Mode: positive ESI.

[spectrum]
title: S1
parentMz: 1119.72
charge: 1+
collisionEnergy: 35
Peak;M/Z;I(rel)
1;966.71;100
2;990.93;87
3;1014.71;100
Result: Tentative composition C60H95N8O12+. This ion alone may not settle the call. RT 27.9 min.

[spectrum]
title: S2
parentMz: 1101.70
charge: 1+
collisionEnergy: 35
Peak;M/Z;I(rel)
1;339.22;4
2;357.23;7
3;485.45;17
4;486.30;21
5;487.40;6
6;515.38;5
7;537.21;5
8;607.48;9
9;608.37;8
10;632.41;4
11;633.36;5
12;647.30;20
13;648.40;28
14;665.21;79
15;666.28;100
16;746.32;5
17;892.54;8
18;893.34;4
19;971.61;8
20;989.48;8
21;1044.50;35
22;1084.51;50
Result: [M+H]+ of C60H92N8O11; a weak lead is Aureobasidin A, CCC(C)C1NC(=O)C2CCCN2C(=O)C(Cc2ccccc2)N(C)C(=O)C(Cc2ccccc2)NC(=O)C(C(C)C)N(C)C(=O)C(C(C)CC)OC(=O)C(C(C)(C)O)N(C)C(=O)C(CC(C)C)NC(=O)C(C(C)C)N(C)C1=O or something close to it. RT 29.1 min.
Possible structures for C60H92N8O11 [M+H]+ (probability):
- Aureobasidin A, CCC(C)C1NC(=O)C2CCCN2C(=O)C(Cc2ccccc2)N(C)C(=O)C(Cc2ccccc2)NC(=O)C(C(C)C)N(C)C(=O)C(C(C)CC)OC(=O)C(C(C)(C)O)N(C)C(=O)C(CC(C)C)NC(=O)C(C(C)C)N(C)C1=O, p=0.56
- something else, p=0.44

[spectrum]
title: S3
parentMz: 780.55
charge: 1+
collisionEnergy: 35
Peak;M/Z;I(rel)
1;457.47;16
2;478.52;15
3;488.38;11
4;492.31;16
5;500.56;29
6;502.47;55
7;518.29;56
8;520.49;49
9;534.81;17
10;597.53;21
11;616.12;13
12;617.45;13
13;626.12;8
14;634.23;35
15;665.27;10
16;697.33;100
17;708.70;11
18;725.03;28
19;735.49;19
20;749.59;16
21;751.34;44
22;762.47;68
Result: Tentative composition C42H80NNaO8P+. This ion alone may not settle the call. RT 29.9 min.

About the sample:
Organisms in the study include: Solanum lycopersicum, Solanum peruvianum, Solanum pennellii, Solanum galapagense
Acquired on: LTQ-FT (Thermo Fisher Scientific)
Sample: organism: Solanum lycopersicum; tissue: fruit; cultivar: Furikoma
Data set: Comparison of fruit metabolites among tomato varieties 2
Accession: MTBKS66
